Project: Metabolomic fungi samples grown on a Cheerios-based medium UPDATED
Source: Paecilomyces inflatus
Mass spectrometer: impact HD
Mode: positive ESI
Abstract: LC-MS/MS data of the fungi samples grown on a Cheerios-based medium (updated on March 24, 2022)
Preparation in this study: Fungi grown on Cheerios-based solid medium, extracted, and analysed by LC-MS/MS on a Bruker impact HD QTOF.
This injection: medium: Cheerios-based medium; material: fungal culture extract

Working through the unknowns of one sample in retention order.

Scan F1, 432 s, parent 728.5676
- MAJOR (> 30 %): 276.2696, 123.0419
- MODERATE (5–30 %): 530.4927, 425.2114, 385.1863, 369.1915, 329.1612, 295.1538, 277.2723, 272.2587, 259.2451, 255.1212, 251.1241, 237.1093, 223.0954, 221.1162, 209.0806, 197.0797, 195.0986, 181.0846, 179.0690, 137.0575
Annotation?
Ion C41H78NO9+, likely [M+H]+ of C41H77NO9; structure open.

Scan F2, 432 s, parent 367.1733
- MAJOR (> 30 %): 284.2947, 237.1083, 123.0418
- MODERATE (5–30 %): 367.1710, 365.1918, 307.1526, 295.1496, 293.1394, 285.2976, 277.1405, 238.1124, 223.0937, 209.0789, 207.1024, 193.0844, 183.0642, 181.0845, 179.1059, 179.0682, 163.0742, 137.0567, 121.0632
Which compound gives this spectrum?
Ion formula probably C17H28NaO7+. This spectrum alone may not be enough to confirm it.

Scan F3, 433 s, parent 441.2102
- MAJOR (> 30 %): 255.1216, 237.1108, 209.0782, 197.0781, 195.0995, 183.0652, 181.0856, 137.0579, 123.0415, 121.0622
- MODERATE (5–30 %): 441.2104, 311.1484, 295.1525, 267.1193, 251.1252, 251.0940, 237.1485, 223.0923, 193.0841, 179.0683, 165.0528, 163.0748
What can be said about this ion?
Ion C20H34NaO9+, likely [M+Na]+ of C20H34O9; structure open. A better scan would help confirm this.
Peak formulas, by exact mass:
441.2104: C20H34NaO9+ (precursor)
295.1525: C14H24NaO5+
255.1216: C11H20NaO5+
251.1252: C12H20NaO4+
237.1485: C14H21O3+
237.1108: C11H18NaO4+
209.0782: C9H14NaO4+
197.0781: C8H14NaO4+
195.0995: C9H16NaO3+
193.0841: C9H14NaO3+
183.0652: C9H11O4+
181.0856: C10H13O3+
179.0683: C8H12NaO3+
165.0528: C7H10NaO3+
163.0748: C10H11O2+
137.0579: C6H10NaO2+
121.0622: C6H10NaO+

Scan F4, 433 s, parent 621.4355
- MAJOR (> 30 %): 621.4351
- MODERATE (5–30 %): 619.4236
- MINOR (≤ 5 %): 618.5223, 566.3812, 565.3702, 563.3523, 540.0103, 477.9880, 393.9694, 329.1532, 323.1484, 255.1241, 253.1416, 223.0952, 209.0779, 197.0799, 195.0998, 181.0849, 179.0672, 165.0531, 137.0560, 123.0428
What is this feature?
Ion formula probably C34H62NaO8+. This spectrum alone may not be enough to confirm it.

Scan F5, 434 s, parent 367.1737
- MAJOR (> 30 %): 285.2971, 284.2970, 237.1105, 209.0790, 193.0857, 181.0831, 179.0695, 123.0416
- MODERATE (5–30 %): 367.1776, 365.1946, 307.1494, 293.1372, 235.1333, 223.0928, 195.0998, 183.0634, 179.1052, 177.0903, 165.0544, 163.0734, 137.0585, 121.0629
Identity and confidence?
Ion formula probably C17H28NaO7+. This spectrum alone may not be enough to confirm it.
Peak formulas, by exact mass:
367.1776: C17H28NaO7+ (precursor)
293.1372: C14H22NaO5+
237.1105: C11H18NaO4+
235.1333: C14H19O3+
209.0790: C9H14NaO4+
195.0998: C9H16NaO3+
193.0857: C11H13O3+
183.0634: C7H12NaO4+
181.0831: C8H14NaO3+
179.1052: C9H16NaO2+
165.0544: C9H9O3+
163.0734: C8H12NaO2+
137.0585: C6H10NaO2+
121.0629: C6H10NaO+

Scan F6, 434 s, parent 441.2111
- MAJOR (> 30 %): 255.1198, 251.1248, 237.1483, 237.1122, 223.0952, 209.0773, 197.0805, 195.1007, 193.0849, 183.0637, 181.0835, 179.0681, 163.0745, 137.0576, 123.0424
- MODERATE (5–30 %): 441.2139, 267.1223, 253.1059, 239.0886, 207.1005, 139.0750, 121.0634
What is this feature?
Ion C20H34NaO9+, likely [M+Na]+ of C20H34O9; structure open. A better scan would help confirm this.
Peak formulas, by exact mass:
441.2139: C20H34NaO9+ (precursor)
267.1223: C14H19O5+
255.1198: C11H20NaO5+
253.1059: C11H18NaO5+
239.0886: C10H16NaO5+
237.1483: C14H21O3+
237.1122: C13H17O4+
223.0952: C10H16NaO4+
207.1005: C10H16NaO3+
197.0805: C10H13O4+
193.0849: C9H14NaO3+
183.0637: C7H12NaO4+
181.0835: C8H14NaO3+
179.0681: C8H12NaO3+
139.0750: C8H11O2+
137.0576: C6H10NaO2+
121.0634: C6H10NaO+

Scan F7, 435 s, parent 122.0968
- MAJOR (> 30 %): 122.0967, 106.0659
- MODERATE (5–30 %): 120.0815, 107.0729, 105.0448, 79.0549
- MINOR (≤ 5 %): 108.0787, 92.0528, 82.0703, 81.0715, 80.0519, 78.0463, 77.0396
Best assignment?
Ion C8H12N+, likely [M+H]+ of C8H11N; structure open.
Chance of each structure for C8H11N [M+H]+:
2,4,6-Trimethylpyridine, Cc1cc(C)nc(C)c1 (21%)
3,5-Xylidine, Cc1cc(C)cc(N)c1 (4%)
2,3-Xylidine, Cc1cccc(N)c1C (3%)
2,4-Dimethylaniline, Cc1ccc(N)c(C)c1 (3%)
none of these (69%)
Peak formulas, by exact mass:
122.0967: C8H12N+ (precursor)
107.0729: C7H9N+•
106.0659: C7H8N+
79.0549: C6H7+
77.0396: C6H5+

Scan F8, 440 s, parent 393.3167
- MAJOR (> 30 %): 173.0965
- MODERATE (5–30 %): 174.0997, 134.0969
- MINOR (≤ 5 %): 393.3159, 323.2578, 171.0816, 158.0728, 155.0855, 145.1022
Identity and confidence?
Ion C28H41O+, likely [M+H]+ of C28H40O; structure open.
Chance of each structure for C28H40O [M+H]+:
ergosta-4,6,8,22-tetraen-3-one, CC(C)C(C)C=CC(C)C1CCC2C3=C(CCC21C)C1(C)CCC(=O)C=C1C=C3 (30%)
Cc1c2c(cc3c1CCC1(C)C3CCC1C(C)C=CC(C)C(C)C)CCC(=O)C2 (in silico) (3%)
none of these (67%)
Peak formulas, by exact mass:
393.3159: C28H41O+ (precursor)
173.0965: C12H13O+
155.0855: C12H11+
145.1022: C11H13+

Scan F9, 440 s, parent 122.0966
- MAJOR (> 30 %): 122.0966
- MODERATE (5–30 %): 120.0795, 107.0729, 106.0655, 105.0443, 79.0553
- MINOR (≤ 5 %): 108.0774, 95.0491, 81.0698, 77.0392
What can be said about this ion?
Ion C8H12N+, likely [M+H]+ of C8H11N; structure open. A better scan would help confirm this.
Chance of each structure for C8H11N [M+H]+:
2,4,6-Trimethylpyridine, Cc1cc(C)nc(C)c1 (35%)
2,3,6-trimethylpyridine, Cc1ccc(C)c(C)n1 (4%)
none of these (61%)
Peak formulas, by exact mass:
122.0966: C8H12N+ (precursor)
107.0729: C7H9N+•
106.0655: C7H8N+
81.0698: C6H9+
79.0553: C6H7+
77.0392: C6H5+

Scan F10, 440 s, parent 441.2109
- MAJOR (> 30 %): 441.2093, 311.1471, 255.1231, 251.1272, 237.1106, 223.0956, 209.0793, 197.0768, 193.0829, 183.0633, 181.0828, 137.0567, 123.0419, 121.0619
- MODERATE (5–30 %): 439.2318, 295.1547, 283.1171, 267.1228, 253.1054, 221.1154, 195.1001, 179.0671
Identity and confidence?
Ion C20H34NaO9+, likely [M+Na]+ of C20H34O9; structure open. A better scan would help confirm this.
Peak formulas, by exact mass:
441.2093: C20H34NaO9+ (precursor)
311.1471: C14H24NaO6+
295.1547: C16H23O5+
267.1228: C14H19O5+
255.1231: C13H19O5+
253.1054: C11H18NaO5+
237.1106: C11H18NaO4+
221.1154: C11H18NaO3+
209.0793: C9H14NaO4+
195.1001: C9H16NaO3+
193.0829: C9H14NaO3+
183.0633: C7H12NaO4+
137.0567: C6H10NaO2+
121.0619: C6H10NaO+

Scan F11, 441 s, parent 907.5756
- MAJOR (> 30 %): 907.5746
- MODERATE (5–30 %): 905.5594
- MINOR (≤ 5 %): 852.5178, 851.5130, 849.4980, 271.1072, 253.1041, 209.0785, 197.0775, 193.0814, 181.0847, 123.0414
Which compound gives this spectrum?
Ion formula probably C48H84NaO14+. A better scan would help confirm this.

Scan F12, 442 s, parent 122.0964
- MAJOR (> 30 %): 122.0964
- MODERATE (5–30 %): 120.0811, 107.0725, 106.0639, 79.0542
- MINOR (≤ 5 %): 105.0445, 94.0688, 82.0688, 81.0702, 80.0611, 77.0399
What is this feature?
Ion C8H12N+, likely [M+H]+ of C8H11N; structure open.
Chance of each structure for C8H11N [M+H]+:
2,4,6-Trimethylpyridine, Cc1cc(C)nc(C)c1 (21%)
3,5-Xylidine, Cc1cc(C)cc(N)c1 (4%)
2,3-Xylidine, Cc1cccc(N)c1C (3%)
2,4-Dimethylaniline, Cc1ccc(N)c(C)c1 (3%)
none of these (69%)
Peak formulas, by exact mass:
122.0964: C8H12N+ (precursor)
107.0725: C7H9N+•
81.0702: C6H9+
79.0542: C6H7+

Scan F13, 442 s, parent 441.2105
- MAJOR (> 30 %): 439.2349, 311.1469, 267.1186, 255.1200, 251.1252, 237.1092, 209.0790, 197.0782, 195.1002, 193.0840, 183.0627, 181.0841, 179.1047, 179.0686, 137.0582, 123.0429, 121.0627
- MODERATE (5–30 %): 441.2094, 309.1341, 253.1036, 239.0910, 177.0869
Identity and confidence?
Ion C20H34NaO9+, likely [M+Na]+ of C20H34O9; structure open. A better scan would help confirm this.
Peak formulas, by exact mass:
441.2094: C20H34NaO9+ (precursor)
311.1469: C14H24NaO6+
255.1200: C11H20NaO5+
251.1252: C12H20NaO4+
239.0910: C12H15O5+
209.0790: C9H14NaO4+
197.0782: C8H14NaO4+
195.1002: C9H16NaO3+
193.0840: C9H14NaO3+
183.0627: C7H12NaO4+
181.0841: C8H14NaO3+
179.1047: C9H16NaO2+
179.0686: C8H12NaO3+
137.0582: C6H10NaO2+
121.0627: C6H10NaO+

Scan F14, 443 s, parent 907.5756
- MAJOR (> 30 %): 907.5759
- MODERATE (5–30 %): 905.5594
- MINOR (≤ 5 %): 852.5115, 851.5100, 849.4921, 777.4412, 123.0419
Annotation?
Ion formula probably C48H84NaO14+. A better scan would help confirm this.

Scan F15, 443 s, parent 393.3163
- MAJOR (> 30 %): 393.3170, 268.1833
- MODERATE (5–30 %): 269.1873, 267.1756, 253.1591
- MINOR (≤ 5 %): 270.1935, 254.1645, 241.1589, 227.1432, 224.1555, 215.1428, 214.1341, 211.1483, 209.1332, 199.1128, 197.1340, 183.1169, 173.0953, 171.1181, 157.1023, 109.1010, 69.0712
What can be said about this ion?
Ion C28H41O+, likely [M+H]+ of C28H40O; structure open. A better scan would help confirm this.
Chance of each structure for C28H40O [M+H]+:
ergosta-4,6,8,22-tetraen-3-one, CC(C)C(C)C=CC(C)C1CCC2C3=C(CCC21C)C1(C)CCC(=O)C=C1C=C3 (30%)
none of these (70%)
Peak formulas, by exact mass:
393.3170: C28H41O+ (precursor)
268.1833: C19H24O+•
267.1756: C19H23O+
253.1591: C18H21O+
241.1589: C17H21O+
183.1169: C14H15+

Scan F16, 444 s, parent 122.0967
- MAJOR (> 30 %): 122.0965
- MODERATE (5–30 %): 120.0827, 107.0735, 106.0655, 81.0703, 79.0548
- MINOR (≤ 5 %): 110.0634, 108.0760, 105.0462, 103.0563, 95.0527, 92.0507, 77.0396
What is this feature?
Ion C8H12N+, likely [M+H]+ of C8H11N; structure open. A better scan would help confirm this.
Chance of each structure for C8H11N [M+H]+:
2,4,6-Trimethylpyridine, Cc1cc(C)nc(C)c1 (35%)
2,3,6-trimethylpyridine, Cc1ccc(C)c(C)n1 (4%)
none of these (61%)
Peak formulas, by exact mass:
122.0965: C8H12N+ (precursor)
107.0735: C7H9N+•
106.0655: C7H8N+
81.0703: C6H9+
79.0548: C6H7+
77.0396: C6H5+

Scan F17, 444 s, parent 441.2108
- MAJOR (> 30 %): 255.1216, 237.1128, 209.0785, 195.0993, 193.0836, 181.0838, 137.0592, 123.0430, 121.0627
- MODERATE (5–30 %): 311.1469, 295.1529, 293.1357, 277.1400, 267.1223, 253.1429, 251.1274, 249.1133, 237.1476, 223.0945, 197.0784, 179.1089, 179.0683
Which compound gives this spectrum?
Ion C20H34NaO9+, likely [M+Na]+ of C20H34O9; structure open. A better scan would help confirm this.
Peak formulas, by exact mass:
311.1469: C14H24NaO6+
295.1529: C14H24NaO5+
293.1357: C14H22NaO5+
267.1223: C14H19O5+
255.1216: C11H20NaO5+
251.1274: C14H19O4+
237.1128: C13H17O4+
223.0945: C10H16NaO4+
209.0785: C9H14NaO4+
197.0784: C8H14NaO4+
195.0993: C9H16NaO3+
193.0836: C9H14NaO3+
181.0838: C8H14NaO3+
179.0683: C8H12NaO3+
137.0592: C8H9O2+
121.0627: C6H10NaO+

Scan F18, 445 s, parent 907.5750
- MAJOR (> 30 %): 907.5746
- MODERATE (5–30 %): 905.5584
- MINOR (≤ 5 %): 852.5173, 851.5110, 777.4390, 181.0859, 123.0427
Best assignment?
Ion formula probably C48H84NaO14+. A better scan would help confirm this.

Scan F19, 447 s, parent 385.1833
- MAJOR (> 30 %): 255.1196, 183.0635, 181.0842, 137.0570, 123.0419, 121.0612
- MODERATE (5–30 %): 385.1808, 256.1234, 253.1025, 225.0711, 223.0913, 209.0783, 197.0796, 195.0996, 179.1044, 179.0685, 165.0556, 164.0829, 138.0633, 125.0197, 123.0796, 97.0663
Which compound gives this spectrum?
Ion formula probably C17H30NaO8+.
Peak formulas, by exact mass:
385.1808: C17H30NaO8+ (precursor)
209.0783: C9H14NaO4+
197.0796: C8H14NaO4+
195.0996: C9H16NaO3+
183.0635: C7H12NaO4+
181.0842: C8H14NaO3+
179.1044: C9H16NaO2+
179.0685: C8H12NaO3+
165.0556: C9H9O3+
164.0829: C10H12O2+•
137.0570: C6H10NaO2+

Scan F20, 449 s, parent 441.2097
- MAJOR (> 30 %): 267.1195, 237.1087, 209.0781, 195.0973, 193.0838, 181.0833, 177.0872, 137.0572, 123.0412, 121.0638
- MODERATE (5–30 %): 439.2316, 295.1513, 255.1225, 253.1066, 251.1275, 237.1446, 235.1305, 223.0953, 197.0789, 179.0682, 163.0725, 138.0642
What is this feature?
Ion C20H34NaO9+, likely [M+Na]+ of C20H34O9; structure open. A better scan would help confirm this.
Peak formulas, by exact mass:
295.1513: C14H24NaO5+
255.1225: C13H19O5+
251.1275: C14H19O4+
235.1305: C12H20NaO3+
223.0953: C10H16NaO4+
209.0781: C9H14NaO4+
197.0789: C8H14NaO4+
193.0838: C9H14NaO3+
181.0833: C8H14NaO3+
179.0682: C8H12NaO3+
163.0725: C8H12NaO2+
137.0572: C6H10NaO2+

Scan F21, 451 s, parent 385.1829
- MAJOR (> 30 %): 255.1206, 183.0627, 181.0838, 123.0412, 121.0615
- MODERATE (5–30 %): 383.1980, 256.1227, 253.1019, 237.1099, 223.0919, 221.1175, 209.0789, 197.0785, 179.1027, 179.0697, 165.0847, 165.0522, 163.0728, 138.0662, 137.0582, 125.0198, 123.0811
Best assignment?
Ion formula probably C17H30NaO8+.
Peak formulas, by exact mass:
255.1206: C11H20NaO5+
237.1099: C11H18NaO4+
209.0789: C9H14NaO4+
197.0785: C8H14NaO4+
183.0627: C7H12NaO4+
181.0838: C8H14NaO3+
179.0697: C10H11O3+
165.0522: C7H10NaO3+
163.0728: C8H12NaO2+
137.0582: C6H10NaO2+
123.0811: C8H11O+

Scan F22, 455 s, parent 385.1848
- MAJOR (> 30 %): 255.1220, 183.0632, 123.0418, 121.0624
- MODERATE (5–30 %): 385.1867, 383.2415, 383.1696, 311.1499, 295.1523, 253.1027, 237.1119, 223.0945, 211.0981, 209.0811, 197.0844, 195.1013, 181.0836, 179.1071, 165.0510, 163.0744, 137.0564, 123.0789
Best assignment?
Ion formula probably C17H30NaO8+.
Peak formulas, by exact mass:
385.1867: C17H30NaO8+ (precursor)
311.1499: C16H23O6+
295.1523: C14H24NaO5+
223.0945: C10H16NaO4+
209.0811: C11H13O4+
195.1013: C11H15O3+
183.0632: C7H12NaO4+
181.0836: C8H14NaO3+
179.1071: C11H15O2+
123.0789: C6H12NaO+
121.0624: C6H10NaO+
